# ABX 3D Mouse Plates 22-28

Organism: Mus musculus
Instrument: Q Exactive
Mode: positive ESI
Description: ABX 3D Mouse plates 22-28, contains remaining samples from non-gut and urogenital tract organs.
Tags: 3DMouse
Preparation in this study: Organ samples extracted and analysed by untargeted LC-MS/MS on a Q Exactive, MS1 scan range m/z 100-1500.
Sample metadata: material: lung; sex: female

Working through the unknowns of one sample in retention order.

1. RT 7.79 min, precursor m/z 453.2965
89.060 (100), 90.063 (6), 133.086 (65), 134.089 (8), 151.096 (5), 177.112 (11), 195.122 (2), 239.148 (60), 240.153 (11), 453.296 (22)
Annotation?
Ion formula probably C22H46O7P+. This ion alone may not settle the call.
Peak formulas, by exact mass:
- 89.060 C4H9O2+
- 133.086 C6H13O3+
- 151.096 C6H15O4+
- 177.112 C8H17O4+
- 453.296 C22H46O7P+ (precursor)

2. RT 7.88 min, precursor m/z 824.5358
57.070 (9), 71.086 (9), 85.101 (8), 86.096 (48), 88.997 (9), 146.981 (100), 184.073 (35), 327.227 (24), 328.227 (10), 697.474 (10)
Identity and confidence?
Fragments with one fitting formula: 86.096 C5H12N+, 85.101 C6H13+, 71.086 C5H11+, 57.070 C4H9+.

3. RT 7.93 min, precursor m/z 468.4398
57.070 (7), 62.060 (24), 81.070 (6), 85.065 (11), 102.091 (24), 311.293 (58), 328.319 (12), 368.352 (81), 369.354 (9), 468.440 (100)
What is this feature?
[M+H]+ of C29H57NO3; probably CCCCCCCCCCCCCCCCCC(=O)OCCN1C(C)(C)CC(O)CC1(C)C or a near isomer.
Possible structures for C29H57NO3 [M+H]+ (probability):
- CCCCCCCCCCCCCCCCCC(=O)OCCN1C(C)(C)CC(O)CC1(C)C (72%)
- none of these (28%)
Peak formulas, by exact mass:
- 57.070 C4H9+
- 62.060 C2H8NO+
- 81.070 C6H9+
- 85.065 C5H9O+
- 102.091 C5H12NO+
- 311.293 C20H39O2+
- 368.352 C23H46NO2+
- 468.440 C29H58NO3+ (precursor)
